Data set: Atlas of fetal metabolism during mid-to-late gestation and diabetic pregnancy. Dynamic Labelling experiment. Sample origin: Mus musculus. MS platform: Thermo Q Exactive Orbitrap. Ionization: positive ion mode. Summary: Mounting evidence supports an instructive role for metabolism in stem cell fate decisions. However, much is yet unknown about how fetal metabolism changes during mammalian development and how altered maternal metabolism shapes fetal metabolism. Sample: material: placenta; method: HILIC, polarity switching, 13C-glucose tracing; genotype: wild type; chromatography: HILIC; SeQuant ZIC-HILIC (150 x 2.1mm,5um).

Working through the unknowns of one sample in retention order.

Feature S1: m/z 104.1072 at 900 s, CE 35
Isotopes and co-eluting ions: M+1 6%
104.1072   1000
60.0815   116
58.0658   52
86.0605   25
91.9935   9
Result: [M]+ of C5H14NO; best candidate, uncertain: Choline, C[N+](C)(C)CCO. Likely class: Organonitrogen compounds.
Chance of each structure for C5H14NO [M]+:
  50% Choline, C[N+](C)(C)CCO
  50% not listed
Fragment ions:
  m/z 58.0658 C3H8N+ (C2H6O lost)
  m/z 60.0815 C3H10N+ (C2H4O lost)
  m/z 104.1072 C5H14NO+ precursor

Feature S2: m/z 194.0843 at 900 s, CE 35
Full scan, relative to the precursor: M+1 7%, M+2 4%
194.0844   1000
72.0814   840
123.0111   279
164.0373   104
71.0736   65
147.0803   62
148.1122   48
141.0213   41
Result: Ion formula probably C7H16NO3S+.
Fragment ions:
  m/z 72.0814 C4H10N+
  m/z 123.0111 C3H7O3S+ (C4H9N lost)
  m/z 164.0373 C5H10NO3S+ (C2H6 lost)
  m/z 194.0844 C7H16NO3S+ precursor

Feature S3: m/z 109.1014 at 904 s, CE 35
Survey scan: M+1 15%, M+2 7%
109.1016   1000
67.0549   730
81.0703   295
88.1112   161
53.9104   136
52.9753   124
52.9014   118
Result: Ion formula C8H13+; adduct and structure open. This scan alone may not settle the call.
Fragment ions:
  m/z 67.0549 C5H7+ (C3H6 lost)
  m/z 81.0703 C6H9+ (C2H4 lost)
  m/z 109.1016 C8H13+ precursor

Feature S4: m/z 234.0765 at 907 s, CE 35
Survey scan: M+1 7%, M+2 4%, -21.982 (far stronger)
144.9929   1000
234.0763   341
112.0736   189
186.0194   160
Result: [M+Na]+ of C7H17NO4S; best candidate, uncertain: C[N+](C)(CCO)CCCS(=O)(=O)[O-]. Likely class: Organic sulfonic acids and derivatives.
Chance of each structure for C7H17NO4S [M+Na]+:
  53% C[N+](C)(CCO)CCCS(=O)(=O)[O-]
  47% not listed
Fragment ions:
  m/z 112.0736 C4H11NNaO+
  m/z 144.9929 C3H6NaO3S+ (C4H11NO lost)
  m/z 234.0763 C7H17NNaO4S+ precursor

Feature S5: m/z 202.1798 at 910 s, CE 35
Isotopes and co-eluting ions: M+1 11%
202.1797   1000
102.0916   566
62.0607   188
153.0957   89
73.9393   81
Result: Likely 4-Hydroxy-1-(2-hydroxyethyl)-2,2,6,6-tetramethylpiperidine, CC1(C)CC(O)CC(C)(C)N1CCO (C11H23NO2, [M+H]+).
Chance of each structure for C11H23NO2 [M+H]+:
  77% 4-Hydroxy-1-(2-hydroxyethyl)-2,2,6,6-tetramethylpiperidine, CC1(C)CC(O)CC(C)(C)N1CCO
  3% 1-(methoxymethyl)-2,2,6,6-tetramethylpiperidin-4-ol, COCN1C(C)(C)CC(O)CC1(C)C
  20% not listed
Fragment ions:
  m/z 62.0607 C2H8NO+
  m/z 102.0916 C5H12NO+
  m/z 202.1797 C11H24NO2+ precursor

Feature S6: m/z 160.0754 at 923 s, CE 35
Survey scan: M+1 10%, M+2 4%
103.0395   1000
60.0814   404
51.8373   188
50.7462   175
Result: Ion formula C10H10NO+; adduct and structure open. This scan alone may not settle the call. Some main peaks are unassigned, so the spectrum may be mixed.

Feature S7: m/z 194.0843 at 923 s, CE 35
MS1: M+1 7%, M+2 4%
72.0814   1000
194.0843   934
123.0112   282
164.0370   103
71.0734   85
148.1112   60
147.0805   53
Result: Ion formula probably C7H16NO3S+.
Fragment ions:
  m/z 72.0814 C4H10N+
  m/z 123.0112 C3H7O3S+ (C4H9N lost)
  m/z 164.0370 C5H10NO3S+ (C2H6 lost)
  m/z 194.0843 C7H16NO3S+ precursor

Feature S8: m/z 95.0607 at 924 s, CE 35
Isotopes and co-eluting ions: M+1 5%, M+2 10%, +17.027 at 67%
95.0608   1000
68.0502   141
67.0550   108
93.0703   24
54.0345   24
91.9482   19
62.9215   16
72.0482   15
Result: Ion C5H7N2+, likely [M+H]+ of C5H6N2; structure open.
